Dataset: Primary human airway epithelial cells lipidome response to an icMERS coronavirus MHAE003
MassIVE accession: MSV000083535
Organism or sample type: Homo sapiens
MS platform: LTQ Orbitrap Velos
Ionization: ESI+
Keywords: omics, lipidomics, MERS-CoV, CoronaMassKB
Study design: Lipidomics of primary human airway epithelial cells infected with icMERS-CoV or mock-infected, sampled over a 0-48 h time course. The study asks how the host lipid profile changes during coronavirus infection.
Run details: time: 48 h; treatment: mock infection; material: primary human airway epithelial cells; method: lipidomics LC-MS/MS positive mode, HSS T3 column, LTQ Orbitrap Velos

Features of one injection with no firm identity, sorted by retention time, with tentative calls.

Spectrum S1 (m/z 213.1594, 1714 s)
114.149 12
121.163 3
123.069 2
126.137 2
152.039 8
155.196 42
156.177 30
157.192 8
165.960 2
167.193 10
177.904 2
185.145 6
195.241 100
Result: The ion is C11H21N2O2+. A better scan would help confirm this. Some main peaks are unassigned, so the spectrum may be mixed.

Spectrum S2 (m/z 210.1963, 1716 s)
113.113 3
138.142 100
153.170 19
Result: The ion is C12H24N3+. A better scan would help confirm this. Some main peaks are unassigned, so the spectrum may be mixed.

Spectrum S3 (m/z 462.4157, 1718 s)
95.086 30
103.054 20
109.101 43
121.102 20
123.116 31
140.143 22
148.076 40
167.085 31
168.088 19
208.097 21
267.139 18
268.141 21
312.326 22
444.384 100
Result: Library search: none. No formula scored well. Small ions: 140.143 C9H18N+, 123.116 C9H15+, 121.102 C9H13+, 109.101 C8H13+, 103.054 C8H7+, 95.086 C7H11+.

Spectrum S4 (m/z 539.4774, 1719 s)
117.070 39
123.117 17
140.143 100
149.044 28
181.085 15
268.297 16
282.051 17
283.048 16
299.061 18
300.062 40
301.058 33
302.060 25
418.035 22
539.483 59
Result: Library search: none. No formula scored well. Small ions: 140.143 C9H18N+, 123.117 C9H15+, 117.070 C9H9+.

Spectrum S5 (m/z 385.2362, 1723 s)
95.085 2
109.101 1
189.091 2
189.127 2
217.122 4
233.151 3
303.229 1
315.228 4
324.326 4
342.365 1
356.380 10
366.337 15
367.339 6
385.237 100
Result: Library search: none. No formula scored well. Small ions: 109.101 C8H13+, 95.085 C7H11+.

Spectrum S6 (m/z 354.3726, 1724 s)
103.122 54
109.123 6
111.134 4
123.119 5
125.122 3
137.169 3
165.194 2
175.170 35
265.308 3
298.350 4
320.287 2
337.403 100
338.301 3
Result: Tentative composition C23H48NO+. A better scan would help confirm this. Some main peaks are unassigned, so the spectrum may be mixed.

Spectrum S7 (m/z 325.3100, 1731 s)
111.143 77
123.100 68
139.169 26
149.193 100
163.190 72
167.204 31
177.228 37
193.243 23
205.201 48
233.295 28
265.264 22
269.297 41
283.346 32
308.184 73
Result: The ion is C21H41O2+. A better scan would help confirm this. Some main peaks are unassigned, so the spectrum may be mixed.

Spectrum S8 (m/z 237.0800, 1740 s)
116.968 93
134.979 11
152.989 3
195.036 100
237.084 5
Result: Probably not a sample metabolite as such: calcium adduct ion, CaC8H21O3S+. Estimated probability 0.93.

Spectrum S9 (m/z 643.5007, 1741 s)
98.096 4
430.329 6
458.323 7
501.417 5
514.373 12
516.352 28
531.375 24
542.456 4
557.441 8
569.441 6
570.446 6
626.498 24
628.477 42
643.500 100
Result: Reads as inorganic or metal-containing ion. A better scan would help confirm this. Estimated probability 0.62.

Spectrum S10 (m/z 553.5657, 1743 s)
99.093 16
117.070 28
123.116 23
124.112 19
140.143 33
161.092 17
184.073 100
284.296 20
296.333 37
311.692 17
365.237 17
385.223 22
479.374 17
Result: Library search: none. No formula scored well. Small ions: 161.092 C6H13N2O3+, 140.143 C9H18N+, 124.112 C8H14N+, 123.116 C9H15+, 117.070 C9H9+, 99.093 C5H11N2+.

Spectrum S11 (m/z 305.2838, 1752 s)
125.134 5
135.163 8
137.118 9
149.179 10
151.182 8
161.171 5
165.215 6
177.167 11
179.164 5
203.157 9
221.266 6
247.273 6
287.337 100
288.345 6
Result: The ion is C21H37O+. A better scan would help confirm this. Some main peaks are unassigned, so the spectrum may be mixed.

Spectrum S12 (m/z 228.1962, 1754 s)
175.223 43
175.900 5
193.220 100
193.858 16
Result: Tentative composition C13H26NO2+. A better scan would help confirm this. Some main peaks are unassigned, so the spectrum may be mixed.

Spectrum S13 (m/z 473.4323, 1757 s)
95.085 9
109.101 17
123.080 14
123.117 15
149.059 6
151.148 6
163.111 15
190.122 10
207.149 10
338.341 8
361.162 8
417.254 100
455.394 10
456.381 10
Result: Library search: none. No formula scored well. Small ions: 151.148 C11H19+, 123.117 C9H15+, 109.101 C8H13+, 95.085 C7H11+.

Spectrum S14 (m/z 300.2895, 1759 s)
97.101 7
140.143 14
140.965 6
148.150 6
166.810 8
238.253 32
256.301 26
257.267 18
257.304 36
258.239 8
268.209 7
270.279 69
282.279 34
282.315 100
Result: Tentative composition C18H38NO2+. Estimated probability 0.83.
Possible structures for C18H37NO2 [M+H]+ (probability): 2-[2-hydroxyethyl(tetradec-1-enyl)amino]ethanol, CCCCCCCCCCCCC=CN(CCO)CCO: 14%; other: 86%
Peak assignments: m/z 282.279 C18H36NO+ (loss of H2O); m/z 270.279 C17H36NO+ (loss of CH2O); m/z 256.301 C17H38N+ (loss of CO2); m/z 238.253 C16H32N+ (loss of C2H6O2); m/z 140.143 C9H18N+; m/z 97.101 C7H13+

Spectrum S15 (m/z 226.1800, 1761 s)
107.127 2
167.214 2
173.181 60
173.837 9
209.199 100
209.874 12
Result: The ion is C13H24NO2+. A better scan would help confirm this. Some main peaks are unassigned, so the spectrum may be mixed.

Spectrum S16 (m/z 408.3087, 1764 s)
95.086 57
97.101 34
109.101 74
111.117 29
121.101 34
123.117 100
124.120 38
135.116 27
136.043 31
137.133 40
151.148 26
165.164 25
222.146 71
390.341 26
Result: Tentative composition C24H42NO4+. A better scan would help confirm this. Estimated probability 0.66.
Possible structures for C24H38O4 [M+NH4]+ (probability): Dioctyl Phthalate, CCCCCCCCOC(=O)c1ccccc1C(=O)OCCCCCCCC: 13%; other: 87%
Peak assignments: m/z 165.164 C12H21+; m/z 151.148 C11H19+; m/z 137.133 C10H17+; m/z 135.116 C10H15+; m/z 123.117 C9H15+; m/z 121.101 C9H13+; m/z 111.117 C8H15+; m/z 109.101 C8H13+; m/z 97.101 C7H13+; m/z 95.086 C7H11+

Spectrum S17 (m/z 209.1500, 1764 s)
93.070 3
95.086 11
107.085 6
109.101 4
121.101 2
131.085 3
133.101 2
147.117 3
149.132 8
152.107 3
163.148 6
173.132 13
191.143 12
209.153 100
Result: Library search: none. No formula scored well.

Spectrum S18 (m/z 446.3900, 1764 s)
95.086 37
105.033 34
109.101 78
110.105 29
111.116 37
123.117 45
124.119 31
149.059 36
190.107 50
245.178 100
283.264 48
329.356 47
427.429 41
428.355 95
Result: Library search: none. No formula scored well. Small ions: 123.117 C9H15+, 111.116 C8H15+, 109.101 C8H13+, 95.086 C7H11+.

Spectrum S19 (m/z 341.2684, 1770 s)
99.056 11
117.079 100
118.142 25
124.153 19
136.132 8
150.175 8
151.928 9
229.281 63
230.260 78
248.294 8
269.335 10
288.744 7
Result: Tentative composition C20H37O4+. This ion alone may not settle the call. Some main peaks are unassigned, so the spectrum may be mixed.

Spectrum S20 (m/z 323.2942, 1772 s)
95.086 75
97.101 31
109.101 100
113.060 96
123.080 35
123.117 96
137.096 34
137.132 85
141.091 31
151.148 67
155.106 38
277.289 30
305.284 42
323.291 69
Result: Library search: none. No formula scored well. Losses from the precursor: H2O to 305.284, CH2O2 to 277.289. Small ions: 151.148 C11H19+, 137.132 C10H17+, 123.117 C9H15+, 109.101 C8H13+, 97.101 C7H13+, 95.086 C7H11+.

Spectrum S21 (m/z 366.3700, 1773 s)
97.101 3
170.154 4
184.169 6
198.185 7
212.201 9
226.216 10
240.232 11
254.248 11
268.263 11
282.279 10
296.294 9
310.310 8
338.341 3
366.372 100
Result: Tentatively N-pentylnonadec-9-enamide, CCCCCCCCCC=CCCCCCCCC(=O)NCCCCC or a related isomer (C24H47NO, [M+H]+). Likely class: Fatty Acyls. Estimated probability 0.52.
Peak assignments: m/z 366.372 C24H48NO+ precursor; m/z 338.341 C22H44NO+ (loss of C2H4); m/z 310.310 C20H40NO+ (loss of C4H8); m/z 296.294 C19H38NO+ (loss of C5H10); m/z 282.279 C18H36NO+ (loss of C6H12); m/z 268.263 C17H34NO+ (loss of C7H14); m/z 254.248 C16H32NO+; m/z 240.232 C15H30NO+; m/z 226.216 C14H28NO+; m/z 212.201 C13H26NO+; m/z 198.185 C12H24NO+; m/z 184.169 C11H22NO+; m/z 170.154 C10H20NO+; m/z 97.101 C7H13+

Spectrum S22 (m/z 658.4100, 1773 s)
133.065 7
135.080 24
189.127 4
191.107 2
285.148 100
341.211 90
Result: Ion C41H56NO6+, likely [M+NH4]+ of C41H52O6; structure open. Likely class: Benzene and substituted derivatives. Estimated probability 0.87.
Possible structures for C41H52O6 [M+NH4]+ (probability): CC(C)(C)c1ccc(OCC(O)COc2ccc(C(C)(C)c3ccc(OCC(O)COc4ccc(C(C)(C)C)cc4)cc3)cc2)cc1 (in silico): 22%; other: 78%
Peak assignments: m/z 341.211 C22H29O3+; m/z 285.148 C18H21O3+; m/z 189.127 C13H17O+; m/z 135.080 C9H11O+; m/z 133.065 C9H9O+

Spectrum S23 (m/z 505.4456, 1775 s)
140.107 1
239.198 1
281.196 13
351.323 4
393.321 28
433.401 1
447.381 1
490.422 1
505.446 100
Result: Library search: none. Formula candidates: C29H61O6+ (70% of fragment height).

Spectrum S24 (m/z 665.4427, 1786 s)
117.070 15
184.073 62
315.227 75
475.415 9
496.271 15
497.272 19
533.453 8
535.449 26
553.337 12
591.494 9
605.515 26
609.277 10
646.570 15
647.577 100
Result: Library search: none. No formula scored well. Small ions: 117.070 C9H9+.

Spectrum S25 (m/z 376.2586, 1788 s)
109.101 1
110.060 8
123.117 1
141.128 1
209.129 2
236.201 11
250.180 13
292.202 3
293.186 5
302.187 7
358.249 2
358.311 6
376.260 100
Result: Tentative composition C21H34N3O3+. The call may need more than this one scan. Estimated probability 0.72.
Possible structures for C21H33N3O3 [M+H]+ (probability): CC(C)(C)C(=O)Nc1cc(NC(=O)C(C)(C)C)cc(NC(=O)C(C)(C)C)c1: 31%; N-[3,5-bis(2-methylbutanoylamino)phenyl]-2-methylbutanamide, CCC(C)C(=O)Nc1cc(NC(=O)C(C)CC)cc(NC(=O)C(C)CC)c1: 7%; other: 62%
Peak assignments: m/z 376.260 C21H34N3O3+ precursor; m/z 358.249 C21H32N3O2+ (loss of H2O); m/z 302.187 C17H24N3O2+ (loss of C4H10O); m/z 293.186 C16H25N2O3+ (loss of C5H9N); m/z 292.202 C16H26N3O2+ (loss of C5H8O); m/z 250.180 C15H24NO2+; m/z 236.201 C15H26NO+; m/z 209.129 C11H17N2O2+; m/z 141.128 C9H17O+; m/z 123.117 C9H15+; m/z 110.060 C6H8NO+

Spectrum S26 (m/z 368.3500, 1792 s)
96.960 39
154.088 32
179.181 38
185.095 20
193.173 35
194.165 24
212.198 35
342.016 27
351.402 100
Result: Tentative composition C23H46NO2+. A better scan would help confirm this. Some main peaks are unassigned, so the spectrum may be mixed.

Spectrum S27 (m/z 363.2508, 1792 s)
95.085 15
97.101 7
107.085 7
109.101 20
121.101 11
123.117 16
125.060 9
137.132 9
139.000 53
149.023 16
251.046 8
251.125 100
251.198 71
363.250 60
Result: [M+Na]+ of C20H36O4, probably Bis(2-ethylhexyl), CCCCC(CC)COC(=O)C=CC(=O)OCC(CC)CCCC. Likely class: Fatty Acyls. Estimated probability 0.71.
Possible structures for C20H36O4 [M+Na]+ (probability): Bis(2-ethylhexyl), CCCCC(CC)COC(=O)C=CC(=O)OCC(CC)CCCC: 71%; 2-Butenedioic acid (2Z)-, dioctyl ester, CCCCCCCCOC(=O)C=CC(=O)OCCCCCCCC: 7%; bis(6-methylheptyl) (Z)-but-2-enedioate, CC(C)CCCCCOC(=O)C=CC(=O)OCCCCCC(C)C: 3%; other: 19%
Peak assignments: m/z 363.250 C20H36NaO4+ precursor; m/z 251.198 C14H28NaO2+; m/z 251.125 C12H20NaO4+; m/z 139.000 C4H4NaO4+; m/z 137.132 C10H17+; m/z 125.060 C7H9O2+; m/z 123.117 C9H15+; m/z 121.101 C9H13+; m/z 109.101 C8H13+; m/z 107.085 C8H11+; m/z 97.101 C7H13+; m/z 95.085 C7H11+

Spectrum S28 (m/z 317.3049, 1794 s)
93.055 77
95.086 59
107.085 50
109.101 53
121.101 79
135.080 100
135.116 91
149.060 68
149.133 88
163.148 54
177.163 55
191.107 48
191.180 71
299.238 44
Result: Tentative composition C19H41O3+. A better scan would help confirm this.

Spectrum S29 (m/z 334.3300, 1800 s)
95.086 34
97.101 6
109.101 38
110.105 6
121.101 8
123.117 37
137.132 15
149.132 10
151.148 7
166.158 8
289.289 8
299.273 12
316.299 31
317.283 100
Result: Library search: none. No formula scored well. Small ions: 123.117 C9H15+, 121.101 C9H13+, 109.101 C8H13+, 97.101 C7H13+, 95.086 C7H11+.
